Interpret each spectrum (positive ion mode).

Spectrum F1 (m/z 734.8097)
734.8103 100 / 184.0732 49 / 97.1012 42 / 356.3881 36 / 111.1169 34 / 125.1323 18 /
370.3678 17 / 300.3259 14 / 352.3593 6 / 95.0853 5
By mass alone: 125.1323 C9H17+, 111.1169 C8H15+, 97.1012 C7H13+, 95.0853 C7H11+. Observed at 72.5 min.

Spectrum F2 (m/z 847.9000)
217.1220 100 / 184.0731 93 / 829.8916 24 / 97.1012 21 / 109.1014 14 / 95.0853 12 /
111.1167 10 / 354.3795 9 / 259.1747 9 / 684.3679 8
Mass differences fit H2O to 829.8916. By mass alone: 111.1167 C8H15+, 109.1014 C8H13+, 97.1012 C7H13+, 95.0853 C7H11+. Observed at 72.5 min.

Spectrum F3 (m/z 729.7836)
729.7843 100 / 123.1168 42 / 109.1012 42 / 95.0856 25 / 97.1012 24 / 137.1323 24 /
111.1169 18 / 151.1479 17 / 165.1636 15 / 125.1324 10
Tentative formulas, best first: C51H101O+, score 0.86. The first would be C51H100O as [M+H]+. Under C51H101O+: fragments: 165.1636 C12H21+, 151.1479 C11H19+, 137.1323 C10H17+, 125.1324 C9H17+, 123.1168 C9H15+, 111.1169 C8H15+, 109.1012 C8H13+, 97.1012 C7H13+, 95.0856 C7H11+. Observed at 72.6 min.

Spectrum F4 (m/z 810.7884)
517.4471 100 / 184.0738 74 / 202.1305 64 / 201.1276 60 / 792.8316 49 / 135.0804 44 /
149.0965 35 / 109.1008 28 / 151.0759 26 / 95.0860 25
By mass alone: 109.1008 C8H13+, 95.0860 C7H11+. Observed at 72.6 min.

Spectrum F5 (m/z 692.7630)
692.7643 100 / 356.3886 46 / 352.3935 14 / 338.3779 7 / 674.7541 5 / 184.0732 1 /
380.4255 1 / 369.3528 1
Mass differences fit H2O to 674.7541. Tentative formulas, best first: C47H98NO+, score 0.89. The first would be C47H97NO as [M+H]+. Under C47H98NO+: fragment formulas: 674.7541 C47H96N+, 356.3886 C23H50NO+, 352.3935 C24H50N+, 338.3779 C23H48N+. Observed at 72.6 min.

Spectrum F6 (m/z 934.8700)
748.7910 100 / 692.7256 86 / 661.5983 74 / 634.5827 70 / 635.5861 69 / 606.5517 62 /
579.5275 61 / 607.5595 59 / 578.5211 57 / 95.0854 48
Best ion formula, uncertain: C59H114NO6+. Likely class: Glycerolipids. What was isolated is the M+2 isotope of that ion. Estimated probability 0.87. Observed at 72.7 min.

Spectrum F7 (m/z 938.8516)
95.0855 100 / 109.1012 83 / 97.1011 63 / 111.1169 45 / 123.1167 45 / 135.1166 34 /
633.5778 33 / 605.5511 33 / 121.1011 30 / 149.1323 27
Best ion formula, uncertain: C61H112NO5+. This scan alone may not settle the call. Estimated probability 0.75. Observed at 72.7 min.
Assigned peaks: 95.0855 = C7H11+ | 97.1011 = C7H13+ | 109.1012 = C8H13+ | 111.1169 = C8H15+ | 121.1011 = C9H13+ | 123.1167 = C9H15+ | 135.1166 = C10H15+ | 149.1323 = C11H17+ | 605.5511 = C39H73O4+ | 633.5778 = C41H77O4+

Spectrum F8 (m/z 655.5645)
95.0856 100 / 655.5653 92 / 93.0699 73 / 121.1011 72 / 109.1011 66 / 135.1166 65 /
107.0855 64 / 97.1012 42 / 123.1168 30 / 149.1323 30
Likely formula C43H76O5 ([M+H-H2O]+, ion C43H75O4+). Estimated probability 0.75. Observed at 72.7 min.
Assigned peaks: 93.0699 = C7H9+ | 95.0856 = C7H11+ | 97.1012 = C7H13+ | 107.0855 = C8H11+ | 109.1011 = C8H13+ | 121.1011 = C9H13+ | 123.1168 = C9H15+ | 135.1166 = C10H15+ | 149.1323 = C11H17+ | 655.5653 = precursor

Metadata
Source: Homo sapiens
Instrument: LTQ Orbitrap Velos
Preparation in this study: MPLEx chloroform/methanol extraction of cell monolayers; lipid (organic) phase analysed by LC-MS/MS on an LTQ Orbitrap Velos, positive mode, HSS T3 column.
Time: 36 h
Treatment: icMERS-CoV infection
Method: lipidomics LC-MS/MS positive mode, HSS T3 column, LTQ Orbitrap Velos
Material: primary human airway epithelial cells
Dataset: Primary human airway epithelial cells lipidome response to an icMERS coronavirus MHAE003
